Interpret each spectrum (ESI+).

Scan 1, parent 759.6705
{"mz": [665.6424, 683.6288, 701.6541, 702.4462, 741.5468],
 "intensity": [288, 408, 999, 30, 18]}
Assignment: Formula candidates: C44H92N2O5P+ (score 0.14, explains 88%). Elutes at 2031 s.

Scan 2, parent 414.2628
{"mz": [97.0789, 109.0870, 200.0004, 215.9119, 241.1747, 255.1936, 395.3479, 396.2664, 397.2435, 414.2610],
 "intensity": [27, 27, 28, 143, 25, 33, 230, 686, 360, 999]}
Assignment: The ion is C25H36NO4+. A better scan would help confirm this. Some main peaks are unassigned, so the spectrum may be mixed. Elutes at 2031 s.

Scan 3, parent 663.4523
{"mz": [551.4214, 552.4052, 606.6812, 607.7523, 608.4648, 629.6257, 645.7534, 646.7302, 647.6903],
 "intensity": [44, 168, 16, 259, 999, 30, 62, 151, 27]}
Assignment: The ion is C42H64O4P+. A better scan would help confirm this. Some main peaks are unassigned, so the spectrum may be mixed. Elutes at 2040 s.

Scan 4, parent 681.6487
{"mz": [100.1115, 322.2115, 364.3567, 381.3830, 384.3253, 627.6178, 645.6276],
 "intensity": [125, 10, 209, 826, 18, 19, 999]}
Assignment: Tentatively CCCCCCC(O)CCCCCCCCCCC(=O)NCCCCCCNC(=O)CCCCCCCCCCC(O)CCCCCC or a related isomer (C42H84N2O4, [M+H]+). Class: Fatty Acyls. Estimated probability 0.58. Elutes at 2040 s.
Ranked candidates for C42H84N2O4 [M+H]+: 58% CCCCCCC(O)CCCCCCCCCCC(=O)NCCCCCCNC(=O)CCCCCCCCCCC(O)CCCCCC; 42% something else
Annotated peaks: 645.6276 = C42H81N2O2+ (2 H2O lost); 381.3830 = C24H49N2O+; 364.3567 = C24H46NO+; 100.1115 = C6H14N+

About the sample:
Source given for the study: soil microbial community
Mass spectrometer: LTQ Orbitrap Velos Pro
Sample metadata: method: LC-MS/MS positive mode, reversed-phase lipidomics; material: arid grassland soil; treatment: dry soil, no rewetting; time: 0 min after wet-up
Study: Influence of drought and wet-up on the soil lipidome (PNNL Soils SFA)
